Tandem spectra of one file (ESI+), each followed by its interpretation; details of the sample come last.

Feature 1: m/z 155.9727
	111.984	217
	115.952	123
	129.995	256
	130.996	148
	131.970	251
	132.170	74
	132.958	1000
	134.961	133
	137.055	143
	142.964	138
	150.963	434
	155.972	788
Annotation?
Reads as inorganic or metal-containing ion. RT 3.6 min.

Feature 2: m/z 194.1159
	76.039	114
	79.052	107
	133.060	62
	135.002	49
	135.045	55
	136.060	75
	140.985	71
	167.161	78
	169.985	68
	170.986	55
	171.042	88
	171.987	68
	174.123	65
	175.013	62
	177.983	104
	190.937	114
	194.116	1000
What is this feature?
Ion formula probably C11H16NO2+. This scan alone may not settle the call. RT 3.7 min.

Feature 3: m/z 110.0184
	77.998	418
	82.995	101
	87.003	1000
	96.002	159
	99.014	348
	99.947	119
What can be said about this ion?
Probably not a sample metabolite as such: magnesium adduct ion, MgC2H7O2Na+. RT 3.7 min.

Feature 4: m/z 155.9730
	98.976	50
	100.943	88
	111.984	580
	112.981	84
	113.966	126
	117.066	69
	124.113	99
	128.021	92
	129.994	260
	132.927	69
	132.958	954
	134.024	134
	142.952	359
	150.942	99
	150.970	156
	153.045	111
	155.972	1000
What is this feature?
Reads as inorganic or metal-containing ion. RT 3.6 min.

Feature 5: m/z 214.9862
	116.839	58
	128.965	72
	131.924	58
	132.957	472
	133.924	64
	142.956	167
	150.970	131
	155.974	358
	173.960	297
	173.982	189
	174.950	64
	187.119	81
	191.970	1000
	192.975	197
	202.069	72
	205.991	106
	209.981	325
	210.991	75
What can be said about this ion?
Reads as inorganic or metal-containing ion. RT 3.6 min.

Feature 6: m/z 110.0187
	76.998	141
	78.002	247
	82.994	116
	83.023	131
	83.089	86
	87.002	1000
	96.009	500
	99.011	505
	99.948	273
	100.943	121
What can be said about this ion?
Probably not a sample metabolite as such: magnesium adduct ion, MgC2H7O2Na+. This scan alone may not settle the call. RT 3.6 min.

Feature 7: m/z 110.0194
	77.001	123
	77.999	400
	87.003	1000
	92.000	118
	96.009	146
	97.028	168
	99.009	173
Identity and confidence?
Probably not a sample metabolite as such: magnesium adduct ion, MgC2H7O2Na+. RT 3.5 min.

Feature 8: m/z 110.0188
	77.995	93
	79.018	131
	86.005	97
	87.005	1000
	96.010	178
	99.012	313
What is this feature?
Probably not a sample metabolite as such: magnesium adduct ion, MgC2H7O2Na+. RT 3.6 min.

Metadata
Organism: Mus musculus
Acquired on: Bruker impact HD (Q-TOF)
Time: embryonic day 15.5
Dataset: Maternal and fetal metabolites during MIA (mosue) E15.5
Tags: pregnancy, microbiome, fetomaternal, E15.5
MassIVE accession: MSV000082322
